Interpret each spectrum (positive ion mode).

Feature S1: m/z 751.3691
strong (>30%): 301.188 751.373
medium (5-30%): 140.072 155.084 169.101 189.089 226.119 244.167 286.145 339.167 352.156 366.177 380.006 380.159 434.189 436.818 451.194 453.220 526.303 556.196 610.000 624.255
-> Fragments with one fitting formula: 140.072 C7H10NO2+. No confident formula. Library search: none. Observed at 108 s.

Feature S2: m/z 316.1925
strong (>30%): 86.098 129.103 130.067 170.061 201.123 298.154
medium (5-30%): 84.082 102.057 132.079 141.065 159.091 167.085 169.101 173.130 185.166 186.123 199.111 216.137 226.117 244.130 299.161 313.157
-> Fragments with one fitting formula: 84.082 C5H10N+. Commonly read as 84.082 (lysine or pipecolate immonium), though other structures fit. No confident formula. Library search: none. Observed at 107 s.

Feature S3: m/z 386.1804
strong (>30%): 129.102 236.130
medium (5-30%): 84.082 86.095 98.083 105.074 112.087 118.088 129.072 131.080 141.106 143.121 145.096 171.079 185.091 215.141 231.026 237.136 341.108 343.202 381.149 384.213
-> Fragments with one fitting formula: 112.087 C5H10N3+, 84.082 C5H10N+. Commonly read as 84.082 (lysine or pipecolate immonium), though other structures fit. No confident formula. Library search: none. Observed at 106 s.

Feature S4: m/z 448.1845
strong (>30%): 86.060 [C4H8NO+] 86.096 [C5H12N+] 143.118 [C7H15N2O+] 159.091 170.060 [C11H8NO+] 171.115 276.122
medium (5-30%): 130.054 132.081 [C9H10N+] 143.081 144.121 147.076 148.061 [C5H10NO4+] 171.076 [C7H11N2O3+] 172.085 185.059 [C10H7N3O+•] 186.118 187.074 189.088 [C7H13N2O4+] 205.083 [C7H13N2O5+] 215.086 [C17H11+] 403.697
-> Tentative composition C20H26N5O7+. A better scan would help confirm this. Observed at 111 s.
Structure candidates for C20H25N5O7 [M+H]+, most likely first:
NC(=O)CCC(NC(=O)C(CC(=O)O)NC(=O)C(N)Cc1c[nH]c2ccccc12)C(=O)O, p=0.15
NC(=O)CC(NC(=O)C(CCC(=O)O)NC(=O)C(N)Cc1c[nH]c2ccccc12)C(=O)O, p=0.04
NC(=O)CCC(NC(=O)C(Cc1c[nH]c2ccccc12)NC(=O)C(N)CC(=O)O)C(=O)O, p=0.04
other, p=0.77

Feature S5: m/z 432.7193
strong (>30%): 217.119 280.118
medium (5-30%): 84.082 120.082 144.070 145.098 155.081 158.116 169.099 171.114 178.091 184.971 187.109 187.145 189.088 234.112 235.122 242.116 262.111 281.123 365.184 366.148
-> Fragments with one fitting formula: 145.098 C6H13N2O2+, 120.082 C8H10N+. No confident formula. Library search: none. Observed at 106 s.

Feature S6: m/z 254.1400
strong (>30%): 105.071 [C8H9+]
medium (5-30%): 84.081 [C5H10N+] 89.039 [C7H5+] 103.052 106.074 110.073 112.040 [C5H6NO2+] 116.071 [C5H10NO2+] 120.081 [C8H10N+] 129.107 134.094 137.102 146.096 [C10H12N+] 148.109 152.063 164.110 175.124 184.091 200.102 212.084 236.126 237.135
-> Tentative composition C13H20NO4+. Observed at 109 s.

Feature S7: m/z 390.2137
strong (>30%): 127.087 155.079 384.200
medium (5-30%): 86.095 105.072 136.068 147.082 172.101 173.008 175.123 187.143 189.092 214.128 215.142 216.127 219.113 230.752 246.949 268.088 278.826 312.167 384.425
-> Tentative composition C19H28N5O4+. Observed at 108 s.

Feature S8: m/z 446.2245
strong (>30%): 86.061 [C4H8NO+] 86.097 [C5H12N+] 130.066 [C9H8N+] 143.082 [C6H11N2O2+] 143.119 [C7H15N2O+] 148.062 [C6H6N5+] 159.090 171.077 [C7H11N2O3+] 171.115 205.083 [C7H13N2O5+] 276.120 [C10H18N3O6+] 277.120
medium (5-30%): 129.066 [C5H9N2O2+] 147.077 [C5H11N2O3+] 155.083 [C7H11N2O2+] 163.071 170.059 [C9H6N4+•] 187.073 230.123 242.146 [C6H20N5O5+] 258.107 262.113
-> Ion C18H32N5O8+, likely [M+H]+ of C18H31N5O8; structure open. A better scan would help confirm this. Observed at 111 s.

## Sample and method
Source given for the study: multiple bacteria species
MS platform: maXis
Study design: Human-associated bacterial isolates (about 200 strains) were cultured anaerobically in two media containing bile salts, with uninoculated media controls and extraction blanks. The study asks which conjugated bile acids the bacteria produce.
Extract: methanol
Time: 72 h anaerobic incubation
Strain: Clostridium sp. 7_2_43FAA
Medium: fecal culture medium with bile salts
Material: bacterial culture
Method: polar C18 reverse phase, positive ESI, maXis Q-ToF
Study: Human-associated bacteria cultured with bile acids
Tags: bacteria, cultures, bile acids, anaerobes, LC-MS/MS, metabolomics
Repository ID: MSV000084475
